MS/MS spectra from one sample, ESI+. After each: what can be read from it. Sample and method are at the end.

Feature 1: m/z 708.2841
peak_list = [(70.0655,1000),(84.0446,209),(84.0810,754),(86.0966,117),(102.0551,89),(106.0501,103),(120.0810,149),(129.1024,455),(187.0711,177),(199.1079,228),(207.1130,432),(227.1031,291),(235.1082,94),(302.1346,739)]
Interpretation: By mass alone: 129.1024 C6H13N2O+, 120.0810 C8H10N+, 106.0501 C3H8NO3+, 102.0551 C4H8NO2+, 86.0966 C5H12N+, 84.0810 C5H10N+, 84.0446 C4H6NO+, 70.0655 C4H8N+. Observed at 2.2 min.

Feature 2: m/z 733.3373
peak_list = [(72.0811,289,"C4H10N+"),(84.0446,279,"C4H6NO+"),(88.0395,125,"C3H6NO2+"),(101.0711,1000,"C4H9N2O+"),(185.0560,237,"C7H9N2O4+"),(200.1036,113,"C8H14N3O3+"),(203.0669,193),(205.1186,127,"C8H17N2O4+"),(231.0614,429,"C8H11N2O6+"),(244.0932,145,"C9H14N3O5+"),(248.0880,228,"C8H14N3O6+"),(359.1204,553),(430.1574,724),(529.2236,133)]
Interpretation: Best ion formula, uncertain: C29H49N8O14+. (p = 0.66). Observed at 2.2 min.

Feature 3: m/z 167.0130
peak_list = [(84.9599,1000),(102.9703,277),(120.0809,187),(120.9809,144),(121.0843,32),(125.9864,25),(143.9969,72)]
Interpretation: Reads as calcium adduct ion (CaC5H7N2O2+). (p = 0.86). Observed at 2.3 min.
